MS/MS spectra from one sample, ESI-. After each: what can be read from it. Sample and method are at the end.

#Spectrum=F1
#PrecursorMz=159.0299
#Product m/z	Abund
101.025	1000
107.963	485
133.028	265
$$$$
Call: C6H7O5-; most likely C6H8O5 as [M-H]-. No structure assigned. Confidence 0.77. Observed at 17 s. Collision energy 20.
Assigned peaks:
101.025 C4H5O3- (loss of C2H2O2)
Chance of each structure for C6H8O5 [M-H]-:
2,3-dihydroxy-4,5-dioxohexanal, CC(=O)C(=O)C(O)C(O)C=O, p=0.11
other, p=0.89

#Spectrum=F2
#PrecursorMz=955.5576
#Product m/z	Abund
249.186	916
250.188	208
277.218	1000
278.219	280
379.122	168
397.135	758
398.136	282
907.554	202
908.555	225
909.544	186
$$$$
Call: Best ion formula, uncertain: C50H84O15P-. Confidence 0.60. Observed at 195 s. Collision energy 20.
Assigned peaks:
249.186 C16H25O2-
277.218 C18H29O2-
909.544 C49H82O13P- (loss of CH2O2)

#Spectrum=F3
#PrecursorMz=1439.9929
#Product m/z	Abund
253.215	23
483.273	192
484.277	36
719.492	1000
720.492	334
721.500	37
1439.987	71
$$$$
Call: Best ion formula, uncertain: C76H145O20P2-. Another ion of the same compound would help confirm this. Much of the strong signal is not assigned to this ion. Observed at 231 s. Collision energy 20.

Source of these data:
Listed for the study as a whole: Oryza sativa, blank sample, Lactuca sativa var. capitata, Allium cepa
Mass spectrometer: Waters Xevo G2 Q-Tof
Run details: tissue: leaf, stem; growth med: soil (promix and vermiculite); organism: Valerianella locusta
Dataset: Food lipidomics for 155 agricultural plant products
